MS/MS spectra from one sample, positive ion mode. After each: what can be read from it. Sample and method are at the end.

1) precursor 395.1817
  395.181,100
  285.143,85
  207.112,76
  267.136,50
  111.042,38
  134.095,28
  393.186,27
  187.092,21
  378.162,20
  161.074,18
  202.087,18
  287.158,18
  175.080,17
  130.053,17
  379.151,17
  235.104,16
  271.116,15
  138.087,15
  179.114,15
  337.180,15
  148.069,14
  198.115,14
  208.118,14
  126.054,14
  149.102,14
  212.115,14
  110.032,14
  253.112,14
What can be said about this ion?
Ion formula probably C19H27N2O7+. This ion alone may not settle the call. (p = 0.72). Retention time: 3.7 min.
Peak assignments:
- 126.054 C6H8NO2+
- 134.095 C9H12N+
- 202.087 C12H12NO2+
- 207.112 C11H15N2O2+
- 267.136 C18H19O2+
- 271.116 C13H19O6+
- 285.143 C13H21N2O5+
- 287.158 C13H23N2O5+
- 379.151 C18H23N2O7+
- 395.181 precursor

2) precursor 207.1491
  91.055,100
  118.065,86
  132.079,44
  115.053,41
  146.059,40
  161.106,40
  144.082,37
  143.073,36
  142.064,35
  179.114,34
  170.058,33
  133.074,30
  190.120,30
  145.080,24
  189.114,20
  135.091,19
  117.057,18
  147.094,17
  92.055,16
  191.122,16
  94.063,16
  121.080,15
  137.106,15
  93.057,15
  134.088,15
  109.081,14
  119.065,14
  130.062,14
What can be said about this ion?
Likely formula C12H18N2O ([M+H]+, ion C12H19N2O+). Retention time: 3.9 min.

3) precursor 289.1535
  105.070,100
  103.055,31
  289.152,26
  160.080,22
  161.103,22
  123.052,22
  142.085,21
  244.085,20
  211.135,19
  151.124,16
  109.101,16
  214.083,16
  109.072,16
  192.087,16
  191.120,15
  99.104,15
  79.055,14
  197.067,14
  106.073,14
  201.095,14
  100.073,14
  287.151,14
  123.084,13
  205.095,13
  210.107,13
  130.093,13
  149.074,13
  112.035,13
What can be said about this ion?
Ion formula probably C14H22N2NaO3+. This ion alone may not settle the call. (p = 0.69). Retention time: 3.6 min.
Peak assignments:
- 79.055 C6H7+
- 103.055 C8H7+
- 105.070 C8H9+
- 109.101 C8H13+
- 112.035 C3H7NNaO2+
- 123.052 C4H8N2NaO+
- 151.124 C9H15N2+
- 161.103 C8H14N2Na+
- 214.083 C11H13NNaO2+
- 289.152 precursor

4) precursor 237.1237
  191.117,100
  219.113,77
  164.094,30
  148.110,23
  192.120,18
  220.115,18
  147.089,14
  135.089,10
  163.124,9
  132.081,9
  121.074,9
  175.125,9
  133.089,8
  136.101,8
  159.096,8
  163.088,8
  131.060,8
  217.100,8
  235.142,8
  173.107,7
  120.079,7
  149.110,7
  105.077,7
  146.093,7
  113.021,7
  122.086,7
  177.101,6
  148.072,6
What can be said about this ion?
Tentatively O=C(O)CCCc1nc(=O)[nH]c2c1CCCC2 or a related isomer (C12H16N2O3, [M+H]+). (p = 0.51). Retention time: 3.9 min.
Peak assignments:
- 131.060 C8H7N2+
- 132.081 C9H10N+
- 163.088 C9H11N2O+
- 173.107 C11H13N2+
- 177.101 C10H13N2O+
- 191.117 C11H15N2O+
- 219.113 C12H15N2O2+
Chance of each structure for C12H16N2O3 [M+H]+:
- O=C(O)CCCc1nc(=O)[nH]c2c1CCCC2, p=0.42
- CC(Cc1nc(=O)[nH]c2c1CCCC2)C(=O)O, p=0.14
- O=C(O)CCCc1nc2c(c(=O)[nH]1)CCCC2, p=0.08
- something else, p=0.36

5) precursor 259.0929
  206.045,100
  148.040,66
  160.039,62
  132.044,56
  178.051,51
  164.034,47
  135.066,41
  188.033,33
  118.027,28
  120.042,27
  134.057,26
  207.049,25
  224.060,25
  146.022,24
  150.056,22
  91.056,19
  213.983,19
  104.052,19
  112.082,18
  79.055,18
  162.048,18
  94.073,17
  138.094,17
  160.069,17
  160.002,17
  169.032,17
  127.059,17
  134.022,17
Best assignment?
Ion formula probably C10H15N2O6+. (p = 0.83). Retention time: 2.4 min.
Peak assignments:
- 79.055 C6H7+
- 132.044 C8H6NO+
- 134.022 C7H4NO2+
- 135.066 C5H11O4+
- 148.040 C8H6NO2+
- 150.056 C8H8NO2+
- 160.039 C9H6NO2+
- 164.034 C8H6NO3+
- 188.033 C10H6NO3+
- 206.045 C10H8NO4+

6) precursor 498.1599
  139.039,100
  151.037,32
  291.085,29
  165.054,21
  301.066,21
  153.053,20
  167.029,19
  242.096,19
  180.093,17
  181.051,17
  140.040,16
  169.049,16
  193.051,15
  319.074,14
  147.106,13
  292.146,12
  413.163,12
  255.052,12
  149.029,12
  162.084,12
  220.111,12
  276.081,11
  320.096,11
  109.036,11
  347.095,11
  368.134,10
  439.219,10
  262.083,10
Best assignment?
Ion formula probably C22H28NO12+. (p = 0.83). Retention time: 3.6 min.
Peak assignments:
- 139.039 C7H7O3+
- 165.054 C9H9O3+
- 169.049 C8H9O4+
- 193.051 C10H9O4+
- 220.111 C16H14N+
- 242.096 C18H12N+
- 291.085 C15H15O6+
- 320.096 C12H18NO9+
- 347.095 C14H19O10+
- 368.134 C17H22NO8+

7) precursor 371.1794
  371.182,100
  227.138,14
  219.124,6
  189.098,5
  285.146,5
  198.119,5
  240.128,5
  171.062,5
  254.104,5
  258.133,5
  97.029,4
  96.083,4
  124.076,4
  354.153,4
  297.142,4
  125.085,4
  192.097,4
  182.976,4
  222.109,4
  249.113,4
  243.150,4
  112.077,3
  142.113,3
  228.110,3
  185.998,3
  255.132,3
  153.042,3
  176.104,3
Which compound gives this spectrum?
Losses from the precursor: NH3 to 354.153. Low-mass fragments fit 124.076 C7H10NO+, 112.077 C6H10NO+. No formula scored well. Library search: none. Retention time: 2.8 min.

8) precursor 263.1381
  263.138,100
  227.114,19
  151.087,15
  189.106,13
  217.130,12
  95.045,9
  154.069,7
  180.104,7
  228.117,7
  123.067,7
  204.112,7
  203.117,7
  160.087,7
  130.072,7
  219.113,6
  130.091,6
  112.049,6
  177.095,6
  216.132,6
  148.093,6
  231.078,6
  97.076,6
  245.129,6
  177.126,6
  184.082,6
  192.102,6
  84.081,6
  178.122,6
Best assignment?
Losses from the precursor: C2H4O2 to 203.117. Low-mass fragments fit 112.049 C4H6N3O+, 97.076 C5H9N2+, 84.081 C5H10N+. No formula scored well. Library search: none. Retention time: 3.6 min.

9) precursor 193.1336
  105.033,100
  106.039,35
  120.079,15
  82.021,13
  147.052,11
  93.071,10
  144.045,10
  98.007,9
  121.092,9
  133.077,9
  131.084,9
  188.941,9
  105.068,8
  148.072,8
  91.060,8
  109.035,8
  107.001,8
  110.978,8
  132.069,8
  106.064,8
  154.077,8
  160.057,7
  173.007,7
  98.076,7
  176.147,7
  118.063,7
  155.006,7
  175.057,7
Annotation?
Likely formula C11H16N2O ([M+H]+, ion C11H17N2O+). (p = 0.84). Retention time: 3.5 min.
Peak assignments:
- 93.071 C7H9+
- 105.033 C7H5O+
- 105.068 C8H9+
- 106.064 C7H8N+
- 133.077 C8H9N2+
Chance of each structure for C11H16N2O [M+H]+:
- N-[2-(dimethylamino)ethyl]benzamide, CN(C)CCNC(=O)c1ccccc1, p=0.14
- Aminobutyl benzamide, NCCCCNC(=O)c1ccccc1, p=0.06
- something else, p=0.80

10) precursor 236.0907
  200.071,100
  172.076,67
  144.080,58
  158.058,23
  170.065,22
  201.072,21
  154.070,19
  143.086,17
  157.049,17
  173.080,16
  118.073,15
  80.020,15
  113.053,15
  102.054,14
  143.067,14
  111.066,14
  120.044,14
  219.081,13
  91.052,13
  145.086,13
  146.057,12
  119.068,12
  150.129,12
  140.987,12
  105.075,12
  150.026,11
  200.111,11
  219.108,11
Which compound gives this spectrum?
Ion formula probably C12H14NO4+. (p = 0.83). Retention time: 2.8 min.
Peak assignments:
- 102.054 C4H8NO2+
- 120.044 C7H6NO+
- 143.086 C11H11+
- 144.080 C10H10N+
- 157.049 C7H9O4+
- 172.076 C11H10NO+
- 200.071 C12H10NO2+

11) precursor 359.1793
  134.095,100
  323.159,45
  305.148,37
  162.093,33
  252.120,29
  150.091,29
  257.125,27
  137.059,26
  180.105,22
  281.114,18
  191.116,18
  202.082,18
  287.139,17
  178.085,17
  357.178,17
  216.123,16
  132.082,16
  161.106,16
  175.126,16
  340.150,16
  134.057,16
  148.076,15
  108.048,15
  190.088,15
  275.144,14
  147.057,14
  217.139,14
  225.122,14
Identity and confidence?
Losses from the precursor: 2 H2O to 323.159, 3 H2O to 305.148. Low-mass fragments fit 132.082 C9H10N+. Ranked ion formulas (unconfirmed): C16H27N2O7+ (77% of fragment height). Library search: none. Retention time: 3.8 min.

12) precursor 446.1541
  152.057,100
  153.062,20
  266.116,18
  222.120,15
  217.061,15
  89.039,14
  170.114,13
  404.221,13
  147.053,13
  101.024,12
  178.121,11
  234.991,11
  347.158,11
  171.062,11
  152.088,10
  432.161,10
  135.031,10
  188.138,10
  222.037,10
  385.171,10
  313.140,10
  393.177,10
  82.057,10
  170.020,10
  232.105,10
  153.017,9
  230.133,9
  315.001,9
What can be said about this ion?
Low-mass fragments fit 101.024 C4H5O3+, 89.039 C7H5+. No formula scored well. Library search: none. Retention time: 2.6 min.

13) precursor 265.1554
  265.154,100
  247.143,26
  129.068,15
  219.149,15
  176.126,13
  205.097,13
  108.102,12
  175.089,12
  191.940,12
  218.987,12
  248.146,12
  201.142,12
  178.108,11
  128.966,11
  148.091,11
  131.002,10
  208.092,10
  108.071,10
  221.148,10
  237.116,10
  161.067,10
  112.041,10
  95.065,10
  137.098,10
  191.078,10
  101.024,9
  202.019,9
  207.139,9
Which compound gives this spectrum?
Ion formula probably C14H21N2O3+. Much of the strong signal is not assigned to this ion. Retention time: 3.4 min.

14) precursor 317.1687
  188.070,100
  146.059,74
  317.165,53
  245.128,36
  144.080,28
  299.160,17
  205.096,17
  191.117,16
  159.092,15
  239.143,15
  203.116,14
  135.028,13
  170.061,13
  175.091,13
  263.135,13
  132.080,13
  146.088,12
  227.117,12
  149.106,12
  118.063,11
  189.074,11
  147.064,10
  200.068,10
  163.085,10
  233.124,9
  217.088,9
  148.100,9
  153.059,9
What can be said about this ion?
Losses from the precursor: H2O to 299.160. Low-mass fragments fit 132.080 C9H10N+. No formula scored well. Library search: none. Retention time: 3.8 min.

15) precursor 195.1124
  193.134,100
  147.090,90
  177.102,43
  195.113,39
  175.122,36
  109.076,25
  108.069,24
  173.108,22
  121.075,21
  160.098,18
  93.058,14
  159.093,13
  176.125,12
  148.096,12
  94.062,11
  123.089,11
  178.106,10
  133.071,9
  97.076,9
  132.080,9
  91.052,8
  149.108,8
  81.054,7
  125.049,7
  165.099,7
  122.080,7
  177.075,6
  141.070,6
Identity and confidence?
Likely formula C10H14N2O2 ([M+H]+, ion C10H15N2O2+). Much of the strong signal is not assigned to this ion. Retention time: 3.9 min.

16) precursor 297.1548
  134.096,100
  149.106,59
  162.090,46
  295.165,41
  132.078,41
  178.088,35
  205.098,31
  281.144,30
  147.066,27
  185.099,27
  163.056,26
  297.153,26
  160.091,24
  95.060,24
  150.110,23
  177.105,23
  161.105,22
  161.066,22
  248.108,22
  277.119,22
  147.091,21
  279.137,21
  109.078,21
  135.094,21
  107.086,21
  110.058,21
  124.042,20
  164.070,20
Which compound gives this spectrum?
Low-mass fragments fit 95.060 C5H7N2+. No formula scored well. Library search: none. Retention time: 3.7 min.

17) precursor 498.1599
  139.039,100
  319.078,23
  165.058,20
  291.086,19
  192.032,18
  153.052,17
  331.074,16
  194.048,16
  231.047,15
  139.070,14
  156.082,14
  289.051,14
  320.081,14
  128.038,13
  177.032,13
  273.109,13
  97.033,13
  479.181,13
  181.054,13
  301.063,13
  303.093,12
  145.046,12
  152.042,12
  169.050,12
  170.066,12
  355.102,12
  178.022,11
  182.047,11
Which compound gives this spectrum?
Ion formula probably C22H28NO12+. A better scan would help confirm this. Retention time: 2.4 min.

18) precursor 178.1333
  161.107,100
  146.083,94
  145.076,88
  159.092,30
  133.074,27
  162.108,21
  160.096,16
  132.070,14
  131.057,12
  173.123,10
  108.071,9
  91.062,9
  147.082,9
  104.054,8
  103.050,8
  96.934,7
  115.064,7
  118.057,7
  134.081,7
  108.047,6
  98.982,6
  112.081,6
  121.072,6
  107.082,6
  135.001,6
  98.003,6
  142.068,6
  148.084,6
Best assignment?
Ion formula probably C10H16N3+. Much of the strong signal is not assigned to this ion. Retention time: 2.5 min.

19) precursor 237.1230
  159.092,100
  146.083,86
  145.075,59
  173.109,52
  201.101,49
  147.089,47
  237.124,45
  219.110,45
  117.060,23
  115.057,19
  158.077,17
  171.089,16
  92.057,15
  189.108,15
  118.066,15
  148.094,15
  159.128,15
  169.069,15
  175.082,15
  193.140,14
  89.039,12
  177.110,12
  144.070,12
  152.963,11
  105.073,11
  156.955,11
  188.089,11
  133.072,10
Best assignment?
Likely formula C12H16N2O3 ([M+H]+, ion C12H17N2O3+). (p = 0.75). Retention time: 2.4 min.
Peak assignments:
- 89.039 C7H5+
- 118.066 C8H8N+
- 145.075 C9H9N2+
- 159.092 C10H11N2+
- 201.101 C12H13N2O+
- 237.124 precursor

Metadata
Source: Solanum tuberosum
Mass spectrometer: maXis Impact
Study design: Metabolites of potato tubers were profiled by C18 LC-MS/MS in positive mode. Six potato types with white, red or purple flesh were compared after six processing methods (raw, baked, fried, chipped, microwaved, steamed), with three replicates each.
Preparation in this study: Potato samples processed by six cooking methods, extracted, 5 ul injected on C18 reversed-phase UHPLC, Bruker maXis Impact, positive-mode LC-MS/MS.
This injection: treatment: Fries; strain: All Blue; flesh color: Purple; method: C18 reversed-phase, positive polarity, maXis Impact; material: potato tuber
Dataset: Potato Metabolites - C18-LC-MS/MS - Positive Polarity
Tags: Potato metabolites
